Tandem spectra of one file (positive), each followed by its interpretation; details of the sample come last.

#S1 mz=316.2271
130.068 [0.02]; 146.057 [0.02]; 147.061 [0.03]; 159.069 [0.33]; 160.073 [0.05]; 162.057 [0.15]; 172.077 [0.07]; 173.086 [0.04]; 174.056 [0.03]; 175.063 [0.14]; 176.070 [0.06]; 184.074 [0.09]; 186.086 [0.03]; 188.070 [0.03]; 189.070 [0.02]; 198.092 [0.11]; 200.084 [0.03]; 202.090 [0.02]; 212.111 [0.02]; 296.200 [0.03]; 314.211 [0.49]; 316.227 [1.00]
Peaks explained: 176.070 C10H10NO2+, 174.056 C10H8NO2+, 172.077 C11H10NO+, 162.057 C9H8NO2+. Ion C20H30NO2+, likely [M+H]+ of C20H29NO2; structure open. Class: Quinolines and derivatives. Estimated probability 0.95. Eluted at 5.2 min.
Possible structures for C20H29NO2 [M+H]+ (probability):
- 1-hydroxy-2-undecylquinolin-4-one, CCCCCCCCCCCc1cc(=O)c2ccccc2n1O 0.50
- 3-hydroxy-2-undecyl-1H-quinolin-4-one, CCCCCCCCCCCc1[nH]c2ccccc2c(=O)c1O 0.07
- 2-decyl-1-hydroxy-3-methylquinolin-4-one, CCCCCCCCCCc1c(C)c(=O)c2ccccc2n1O 0.04
- not listed 0.39

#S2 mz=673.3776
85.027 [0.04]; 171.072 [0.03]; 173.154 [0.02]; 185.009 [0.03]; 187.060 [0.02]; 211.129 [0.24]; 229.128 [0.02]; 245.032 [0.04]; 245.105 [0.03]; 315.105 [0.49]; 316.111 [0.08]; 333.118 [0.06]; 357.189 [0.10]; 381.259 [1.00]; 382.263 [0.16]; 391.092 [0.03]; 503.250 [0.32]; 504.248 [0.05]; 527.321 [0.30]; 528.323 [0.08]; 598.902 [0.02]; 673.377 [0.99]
Neutral losses: C6H10O4 to 527.321. Tentatively Rha-Rha-C10-C10, CCCCCCCC(CC(=O)O)OC(=O)CC(CCCCCCC)OC1OC(C)C(O)C(O)C1OC1OC(C)C(O)C(O)C1O or a related isomer (C32H58O13, [M+Na]+). Class: Fatty Acyls. Estimated probability 0.65. Eluted at 4.9 min.
Possible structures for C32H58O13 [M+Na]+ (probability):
- Rha-Rha-C10-C10, CCCCCCCC(CC(=O)O)OC(=O)CC(CCCCCCC)OC1OC(C)C(O)C(O)C1OC1OC(C)C(O)C(O)C1O 0.65
- CCCCCCCC(CC(=O)O)OC(=O)CC(CCCCCCC)OC1OC(C)C(O)C(OC2OC(C)C(O)C(O)C2O)C1O 0.06
- CCCCCCCC(CC(=O)O)OC(=O)CC(CCCCCCC)OC1(OC2OC(C)C(O)C(O)C2O)COC(C)C(O)C1O 0.05
- CCCCCC(C)C(CC(=O)O)OC(=O)CC(OC1OC(C)C(O)C(O)C1OC1OC(C)C(O)C(O)C1O)C(C)CCCCC 0.04
- not listed 0.20

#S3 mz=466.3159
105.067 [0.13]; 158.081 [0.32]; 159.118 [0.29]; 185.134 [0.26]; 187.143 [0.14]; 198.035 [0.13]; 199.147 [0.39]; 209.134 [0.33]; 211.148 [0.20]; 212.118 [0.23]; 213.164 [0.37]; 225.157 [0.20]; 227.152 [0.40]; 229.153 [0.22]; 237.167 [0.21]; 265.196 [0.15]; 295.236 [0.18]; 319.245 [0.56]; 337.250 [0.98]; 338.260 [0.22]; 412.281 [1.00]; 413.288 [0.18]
Neutral losses: 3 H2O to 412.281. Assigned ions: 337.250 C24H33O+, 213.164 C16H21+, 199.147 C15H19+. [M+H]+ of C26H43NO6, probably glycocholic acid, CC(CCC(=O)NCC(=O)O)C1CCC2C3C(O)CC4CC(O)CCC4(C)C3CC(O)C12C. Class: Steroids and steroid derivatives. Estimated probability 0.78. Eluted at 3.6 min.
Possible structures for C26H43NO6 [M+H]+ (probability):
- glycocholic acid, CC(CCC(=O)NCC(=O)O)C1CCC2C3C(O)CC4CC(O)CCC4(C)C3CC(O)C12C 0.78
- CC(CCC(=O)NCC(=O)O)C1CCC2C3(O)CCC4CC(O)CCC4(C)C3CC(O)C12C 0.06
- not listed 0.16

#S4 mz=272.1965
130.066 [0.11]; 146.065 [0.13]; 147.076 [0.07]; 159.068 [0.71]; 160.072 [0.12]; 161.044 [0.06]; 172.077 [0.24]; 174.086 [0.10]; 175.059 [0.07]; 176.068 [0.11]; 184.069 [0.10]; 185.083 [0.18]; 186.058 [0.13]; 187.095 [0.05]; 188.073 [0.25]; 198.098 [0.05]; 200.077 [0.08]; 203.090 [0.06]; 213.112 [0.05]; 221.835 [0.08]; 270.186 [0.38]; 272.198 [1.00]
Probably not a sample metabolite as such: magnesium adduct ion, MgC13H27N3Na+. This scan alone may not settle the call. Estimated probability 0.66. Eluted at 4.8 min.

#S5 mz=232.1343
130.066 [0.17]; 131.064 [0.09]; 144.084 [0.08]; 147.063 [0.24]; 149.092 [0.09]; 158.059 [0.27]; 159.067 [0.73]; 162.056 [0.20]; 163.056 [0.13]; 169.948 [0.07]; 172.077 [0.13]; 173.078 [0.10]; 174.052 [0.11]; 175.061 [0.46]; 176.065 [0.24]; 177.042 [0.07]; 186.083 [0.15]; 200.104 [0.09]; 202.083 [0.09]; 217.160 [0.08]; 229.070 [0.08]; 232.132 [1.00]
Main product ions: 172.077 C11H10NO+, 162.056 C9H8NO2+, 158.059 C10H8NO+, 130.066 C9H8N+. Best ion formula, uncertain: C14H18NO2+. Estimated probability 0.80. Eluted at 3.5 min.
Possible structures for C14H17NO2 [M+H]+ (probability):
- 1-hydroxy-2-pentylquinolin-4-one, CCCCCc1cc(=O)c2ccccc2n1O 0.08
- 4-hydroxy-3-pentyl-1H-quinolin-2-one, CCCCCc1c(O)c2ccccc2[nH]c1=O 0.04
- not listed 0.88

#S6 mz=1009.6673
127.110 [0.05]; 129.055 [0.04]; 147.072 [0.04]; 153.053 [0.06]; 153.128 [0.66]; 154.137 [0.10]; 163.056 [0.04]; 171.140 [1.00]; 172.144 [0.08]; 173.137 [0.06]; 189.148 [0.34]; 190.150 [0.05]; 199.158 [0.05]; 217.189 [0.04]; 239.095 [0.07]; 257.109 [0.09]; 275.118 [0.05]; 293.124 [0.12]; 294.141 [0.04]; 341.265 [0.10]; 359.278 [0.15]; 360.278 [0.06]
Fragments: 359.278 C20H39O5+, 189.148 C10H21O3+, 171.140 C10H19O2+, 153.128 C10H17O+. Best ion formula, uncertain: C52H97O18+. Estimated probability 0.71. Eluted at 5.3 min.
Possible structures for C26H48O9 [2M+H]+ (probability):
- Rha-C10-C10, CCCCCCCC(CC(=O)O)OC(=O)CC(CCCCCCC)OC1OC(C)C(O)C(O)C1O 0.30
- not listed 0.70

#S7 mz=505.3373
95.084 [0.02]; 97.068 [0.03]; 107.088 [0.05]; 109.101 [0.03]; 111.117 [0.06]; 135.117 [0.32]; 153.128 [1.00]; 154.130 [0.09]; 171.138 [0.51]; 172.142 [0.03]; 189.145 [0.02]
Fragment formulas: 171.138 C10H19O2+, 153.128 C10H17O+, 135.117 C10H15+, 111.117 C8H15+. Likely Rha-C10-C10, CCCCCCCC(CC(=O)O)OC(=O)CC(CCCCCCC)OC1OC(C)C(O)C(O)C1O or a close isomer (C26H48O9, [M+H]+). Class: Fatty Acyls. Estimated probability 0.79. Eluted at 5.3 min.
Possible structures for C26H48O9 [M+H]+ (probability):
- Rha-C10-C10, CCCCCCCC(CC(=O)O)OC(=O)CC(CCCCCCC)OC1OC(C)C(O)C(O)C1O 0.79
- not listed 0.21

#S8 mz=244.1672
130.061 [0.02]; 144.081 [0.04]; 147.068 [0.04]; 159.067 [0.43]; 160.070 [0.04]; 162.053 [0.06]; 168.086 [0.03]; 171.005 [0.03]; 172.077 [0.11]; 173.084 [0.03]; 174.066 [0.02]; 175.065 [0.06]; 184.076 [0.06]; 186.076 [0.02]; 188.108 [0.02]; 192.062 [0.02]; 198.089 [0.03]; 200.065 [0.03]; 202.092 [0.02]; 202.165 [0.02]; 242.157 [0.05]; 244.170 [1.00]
Fragment formulas: 188.108 C12H14NO+, 172.077 C11H10NO+, 144.081 C10H10N+. Ion C16H22NO+, likely [M+H]+ of C16H21NO; structure open. Class: Quinolines and derivatives. Estimated probability 0.80. Eluted at 3.7 min.
Possible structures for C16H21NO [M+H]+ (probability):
- HHQ, CCCCCCCc1cc(=O)c2ccccc2[nH]1 0.21
- not listed 0.79

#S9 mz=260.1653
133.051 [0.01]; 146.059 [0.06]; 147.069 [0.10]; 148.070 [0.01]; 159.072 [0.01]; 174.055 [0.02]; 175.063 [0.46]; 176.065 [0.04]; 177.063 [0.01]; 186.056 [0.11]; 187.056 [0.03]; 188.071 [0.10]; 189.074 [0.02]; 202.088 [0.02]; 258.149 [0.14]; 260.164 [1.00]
Fragment formulas: 202.088 C12H12NO2+, 188.071 C11H10NO2+, 146.059 C9H8NO+. Ion C16H22NO2+, likely [M+H]+ of C16H21NO2; structure open. Estimated probability 0.78. Eluted at 4.4 min.
Possible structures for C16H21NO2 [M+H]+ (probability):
- 2-heptyl-3-hydroxy-4(1H)-Quinolone, CCCCCCCc1nc2ccccc2c(O)c1O 0.38
- not listed 0.62

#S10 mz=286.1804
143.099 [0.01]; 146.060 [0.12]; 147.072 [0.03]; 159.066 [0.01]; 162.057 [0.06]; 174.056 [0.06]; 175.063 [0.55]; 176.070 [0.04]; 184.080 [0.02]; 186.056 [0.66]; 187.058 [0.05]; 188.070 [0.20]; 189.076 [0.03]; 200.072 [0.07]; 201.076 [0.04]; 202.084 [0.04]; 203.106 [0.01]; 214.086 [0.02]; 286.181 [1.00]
Probably not a sample metabolite as such: calcium adduct ion, CaC15H29NNa+. Estimated probability 0.79. Eluted at 5.1 min.

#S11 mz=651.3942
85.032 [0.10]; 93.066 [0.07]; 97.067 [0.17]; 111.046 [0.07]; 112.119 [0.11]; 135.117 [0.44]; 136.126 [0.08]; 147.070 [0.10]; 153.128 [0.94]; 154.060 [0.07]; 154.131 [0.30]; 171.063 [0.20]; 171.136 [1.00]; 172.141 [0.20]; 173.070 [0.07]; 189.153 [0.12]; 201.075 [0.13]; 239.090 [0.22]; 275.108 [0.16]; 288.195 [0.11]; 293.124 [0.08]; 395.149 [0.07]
Main product ions: 275.108 C19H15O2+, 239.090 C12H15O5+, 171.136 C10H19O2+, 171.063 C8H11O4+, 153.128 C10H17O+, 135.117 C10H15+. Tentatively Rha-Rha-C10-C10, CCCCCCCC(CC(=O)O)OC(=O)CC(CCCCCCC)OC1OC(C)C(O)C(O)C1OC1OC(C)C(O)C(O)C1O or a related isomer (C32H58O13, [M+H]+). Class: Fatty Acyls. Estimated probability 0.59. Eluted at 4.8 min.
Possible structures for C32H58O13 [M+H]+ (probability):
- Rha-Rha-C10-C10, CCCCCCCC(CC(=O)O)OC(=O)CC(CCCCCCC)OC1OC(C)C(O)C(O)C1OC1OC(C)C(O)C(O)C1O 0.59
- CCCCCCCC(CC(=O)O)OC(=O)CC(CCCCCCC)OC1OC(C)C(O)C(OC2OC(C)C(O)C(O)C2O)C1O 0.12
- not listed 0.29

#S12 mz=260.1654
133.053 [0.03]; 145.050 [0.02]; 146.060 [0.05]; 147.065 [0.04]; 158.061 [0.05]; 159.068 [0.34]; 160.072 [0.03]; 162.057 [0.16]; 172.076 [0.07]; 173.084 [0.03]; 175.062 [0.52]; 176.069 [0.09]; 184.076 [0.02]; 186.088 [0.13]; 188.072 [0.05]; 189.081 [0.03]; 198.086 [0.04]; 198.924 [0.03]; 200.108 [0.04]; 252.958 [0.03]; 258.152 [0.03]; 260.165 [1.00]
Probably not a sample metabolite as such: calcium adduct ion, CaC15H26N+. Estimated probability 0.70. Eluted at 3.6 min.

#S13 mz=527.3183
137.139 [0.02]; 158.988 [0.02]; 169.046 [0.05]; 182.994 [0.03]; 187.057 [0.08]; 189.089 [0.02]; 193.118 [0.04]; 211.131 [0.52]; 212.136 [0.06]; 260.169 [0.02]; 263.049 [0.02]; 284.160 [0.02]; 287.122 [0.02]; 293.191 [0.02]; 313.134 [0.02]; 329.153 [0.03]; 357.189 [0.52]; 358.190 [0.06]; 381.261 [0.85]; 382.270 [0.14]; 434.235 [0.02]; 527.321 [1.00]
Neutral losses: C6H10O4 to 381.261. Main product ions: 193.118 C10H18NaO2+, 187.057 C6H12NaO5+, 169.046 C6H10NaO4+. Likely Rha-C10-C10, CCCCCCCC(CC(=O)O)OC(=O)CC(CCCCCCC)OC1OC(C)C(O)C(O)C1O or a close isomer (C26H48O9, [M+Na]+). Class: Fatty Acyls. Estimated probability 0.79. Eluted at 5.1 min.
Possible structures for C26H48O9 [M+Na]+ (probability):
- Rha-C10-C10, CCCCCCCC(CC(=O)O)OC(=O)CC(CCCCCCC)OC1OC(C)C(O)C(O)C1O 0.79
- not listed 0.21

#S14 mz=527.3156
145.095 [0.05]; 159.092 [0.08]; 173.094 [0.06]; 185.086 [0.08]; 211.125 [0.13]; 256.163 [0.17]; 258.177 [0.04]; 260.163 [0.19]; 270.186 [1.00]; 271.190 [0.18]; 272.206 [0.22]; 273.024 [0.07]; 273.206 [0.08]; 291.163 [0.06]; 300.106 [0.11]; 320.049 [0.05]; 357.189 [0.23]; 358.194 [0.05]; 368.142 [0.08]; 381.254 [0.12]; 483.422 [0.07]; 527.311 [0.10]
Neutral losses: C6H10O4 to 381.254. Best ion formula, uncertain: C26H48NaO9+. This scan alone may not settle the call. Much of the strong signal is not assigned to this ion. Eluted at 4.3 min.

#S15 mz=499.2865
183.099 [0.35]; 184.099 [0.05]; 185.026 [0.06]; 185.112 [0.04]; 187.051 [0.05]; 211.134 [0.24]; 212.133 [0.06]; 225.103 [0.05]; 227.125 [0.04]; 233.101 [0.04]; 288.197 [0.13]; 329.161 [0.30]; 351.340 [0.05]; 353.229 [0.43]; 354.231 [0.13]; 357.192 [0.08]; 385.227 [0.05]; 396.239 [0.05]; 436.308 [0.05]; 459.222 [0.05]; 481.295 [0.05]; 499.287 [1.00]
Neutral losses: C6H10O4 to 353.229. Peaks explained: 329.161 C16H25O7+, 183.099 C8H16NaO3+. Tentatively CCCCCCCC(CC(=O)O)OC(=O)CC(CCCCC)OC1OC(C)C(O)C(O)C1O or a related isomer (C24H44O9, [M+Na]+). Class: Fatty Acyls. Estimated probability 0.52. Eluted at 4.8 min.
Possible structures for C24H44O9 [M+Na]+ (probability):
- CCCCCCCC(CC(=O)O)OC(=O)CC(CCCCC)OC1OC(C)C(O)C(O)C1O 0.23
- CCCCCCCC(CC(=O)OC(CCCCC)CC(=O)O)OC1OC(C)C(O)C(O)C1O (in silico) 0.04
- not listed 0.73

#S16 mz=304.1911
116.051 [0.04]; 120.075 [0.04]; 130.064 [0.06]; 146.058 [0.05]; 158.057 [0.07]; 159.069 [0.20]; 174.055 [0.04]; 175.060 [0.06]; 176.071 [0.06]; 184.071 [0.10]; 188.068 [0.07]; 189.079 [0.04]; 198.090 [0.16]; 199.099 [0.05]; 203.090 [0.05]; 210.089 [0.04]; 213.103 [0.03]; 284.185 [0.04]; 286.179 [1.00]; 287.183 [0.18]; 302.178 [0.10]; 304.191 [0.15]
Neutral losses: H2O to 286.179. Fragment formulas: 286.179 C18H24NO2+, 188.068 C11H10NO2+, 176.071 C10H10NO2+, 174.055 C10H8NO2+, 130.064 C9H8N+. Best ion formula, uncertain: C18H26NO3+. Estimated probability 0.61. Eluted at 4.0 min.

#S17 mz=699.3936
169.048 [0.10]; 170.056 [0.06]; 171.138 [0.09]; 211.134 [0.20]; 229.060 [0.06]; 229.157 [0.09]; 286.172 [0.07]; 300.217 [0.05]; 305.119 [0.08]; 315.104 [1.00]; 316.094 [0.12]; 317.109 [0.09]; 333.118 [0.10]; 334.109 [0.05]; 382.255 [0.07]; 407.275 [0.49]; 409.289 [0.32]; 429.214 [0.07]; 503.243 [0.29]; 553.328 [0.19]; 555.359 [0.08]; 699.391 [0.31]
Neutral losses: C6H10O4 to 553.328. Fragment formulas: 409.289 C22H42NaO5+, 211.134 C12H19O3+, 171.138 C10H19O2+. Ion C34H60NaO13+, likely [M+Na]+ of C34H60O13; structure open. Class: Fatty Acyls. Estimated probability 0.91. Eluted at 5.2 min.
Possible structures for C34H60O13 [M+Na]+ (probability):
- CCCCCCCC=CC(CC(=O)O)OC(=O)CC(CCCCCCC)OC1OC(C)C(O)C(O)C1OC1OC(C)C(O)C(O)C1O (in silico) 0.12
- not listed 0.88

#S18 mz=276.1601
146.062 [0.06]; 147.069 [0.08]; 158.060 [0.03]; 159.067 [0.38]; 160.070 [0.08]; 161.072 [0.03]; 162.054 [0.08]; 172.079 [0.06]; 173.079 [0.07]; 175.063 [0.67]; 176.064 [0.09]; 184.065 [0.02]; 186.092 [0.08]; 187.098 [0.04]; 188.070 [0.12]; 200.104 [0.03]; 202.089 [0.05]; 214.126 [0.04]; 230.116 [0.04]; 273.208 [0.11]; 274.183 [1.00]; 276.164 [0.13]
Ion C16H22NO3+, likely [M+H]+ of C16H21NO3; structure open. Class: Quinolines and derivatives. This scan alone may not settle the call. Estimated probability 0.84. Eluted at 4.4 min.
Possible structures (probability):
- 2-heptyl-1,3-dihydroxyquinolin-4-one, CCCCCCCc1c(O)c(=O)c2ccccc2n1O as [M+H]+ 0.13
- 1-hydroxy-2-(7-hydroxyheptyl)quinolin-1-ium-4-ol, OCCCCCCCc1cc(O)c2ccccc2[n+]1O as [M+H]+ 0.10
- 3-hydroxy-2-(7-hydroxyheptyl)-1H-quinolin-4-one, OCCCCCCCc1nc2ccccc2c(O)c1O as [M+H]+ (in silico) 0.09
- not listed 0.68

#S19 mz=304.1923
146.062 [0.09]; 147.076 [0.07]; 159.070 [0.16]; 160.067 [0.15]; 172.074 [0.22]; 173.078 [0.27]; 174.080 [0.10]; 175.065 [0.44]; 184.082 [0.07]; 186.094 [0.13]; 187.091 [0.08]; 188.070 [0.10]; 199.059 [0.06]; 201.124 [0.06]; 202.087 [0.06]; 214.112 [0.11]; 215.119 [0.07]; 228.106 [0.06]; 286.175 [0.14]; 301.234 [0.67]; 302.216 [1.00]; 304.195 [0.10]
Best ion formula, uncertain: C18H26NO3+. This scan alone may not settle the call. Much of the strong signal is not assigned to this ion. Eluted at 5.0 min.

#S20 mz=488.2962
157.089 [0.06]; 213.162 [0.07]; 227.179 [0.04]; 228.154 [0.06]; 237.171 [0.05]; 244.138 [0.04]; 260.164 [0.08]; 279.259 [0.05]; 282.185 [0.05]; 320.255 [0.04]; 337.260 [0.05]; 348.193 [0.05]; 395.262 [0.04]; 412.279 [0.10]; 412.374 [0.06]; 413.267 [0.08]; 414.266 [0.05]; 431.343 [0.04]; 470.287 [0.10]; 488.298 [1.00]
Neutral losses: H2O to 470.287. Best ion formula, uncertain: C26H43NNaO6+. Class: Steroids and steroid derivatives. This scan alone may not settle the call. Estimated probability 0.73. Eluted at 3.6 min.

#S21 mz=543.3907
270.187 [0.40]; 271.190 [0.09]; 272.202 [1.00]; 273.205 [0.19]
Assigned ions: 272.202 C18H26NO+, 270.187 C18H24NO+. Best ion formula, uncertain: C36H51N2O2+. Estimated probability 0.76. Eluted at 4.6 min.

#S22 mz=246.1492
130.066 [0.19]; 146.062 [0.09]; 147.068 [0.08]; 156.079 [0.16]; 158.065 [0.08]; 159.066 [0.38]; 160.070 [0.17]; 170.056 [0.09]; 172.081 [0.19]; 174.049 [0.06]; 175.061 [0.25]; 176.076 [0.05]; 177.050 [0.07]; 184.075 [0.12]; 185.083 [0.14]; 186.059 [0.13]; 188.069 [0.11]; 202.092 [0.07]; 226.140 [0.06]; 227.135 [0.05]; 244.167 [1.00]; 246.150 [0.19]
Best ion formula, uncertain: C15H20NO2+. This ion alone may not settle the call. Much of the strong signal is not assigned to this ion. Eluted at 3.6 min.

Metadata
Organism: Pseudomonas aeruginosa
Mass spectrometer: microTOF LC
Preparation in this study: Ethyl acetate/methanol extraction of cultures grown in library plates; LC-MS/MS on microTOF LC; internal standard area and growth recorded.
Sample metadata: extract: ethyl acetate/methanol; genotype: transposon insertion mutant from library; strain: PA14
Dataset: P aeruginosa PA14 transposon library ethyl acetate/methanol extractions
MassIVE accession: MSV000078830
